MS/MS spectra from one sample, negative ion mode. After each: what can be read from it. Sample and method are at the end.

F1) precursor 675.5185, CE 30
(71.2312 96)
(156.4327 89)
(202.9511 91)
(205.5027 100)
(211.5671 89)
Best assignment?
Composition C41H71O7-; not identified further. This scan alone may not settle the call. Much of the strong signal is not assigned to this ion. Observed at 357 s.

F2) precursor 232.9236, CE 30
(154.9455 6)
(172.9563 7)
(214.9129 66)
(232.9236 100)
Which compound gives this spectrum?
Likely inorganic or metal-containing ion. Observed at 342 s.

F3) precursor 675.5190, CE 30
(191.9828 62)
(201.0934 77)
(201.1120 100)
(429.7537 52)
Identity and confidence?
Composition C41H71O7-; not identified further. Observed at 362 s.

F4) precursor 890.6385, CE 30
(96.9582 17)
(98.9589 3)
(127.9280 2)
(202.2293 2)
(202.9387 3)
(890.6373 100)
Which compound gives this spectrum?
Tentative composition C48H92NO11S-. Observed at 357 s.

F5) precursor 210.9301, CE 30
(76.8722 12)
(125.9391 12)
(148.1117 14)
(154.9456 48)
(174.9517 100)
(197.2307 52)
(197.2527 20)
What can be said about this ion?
Likely inorganic or metal-containing ion. This scan alone may not settle the call. Observed at 369 s.

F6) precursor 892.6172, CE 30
(95.7304 1)
(96.9585 14) <HO4S->
(99.1785 4)
(99.1853 2)
(125.3453 1)
(135.5594 1)
(209.0900 1)
(892.6172 100) <precursor>
What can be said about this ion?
C47H90NO12S-; most likely C47H91NO12S as [M-H]-. No structure assigned. Class: Sphingolipids. This scan alone may not settle the call. Observed at 333 s.

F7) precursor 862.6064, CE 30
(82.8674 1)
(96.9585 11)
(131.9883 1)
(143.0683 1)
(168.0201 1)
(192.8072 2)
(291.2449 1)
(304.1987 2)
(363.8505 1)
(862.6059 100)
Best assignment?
Tentative composition C46H88NO11S-. Observed at 323 s.

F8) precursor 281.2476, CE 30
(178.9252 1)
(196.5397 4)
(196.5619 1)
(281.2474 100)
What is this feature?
Tentative composition C18H33O2-. This scan alone may not settle the call. Observed at 325 s.

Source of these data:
MS platform: Thermo Q Exactive Plus Orbitrap
Run type: pooled QC
Method: CSH, negative mode
Sample metadata: material: Jejunum
Data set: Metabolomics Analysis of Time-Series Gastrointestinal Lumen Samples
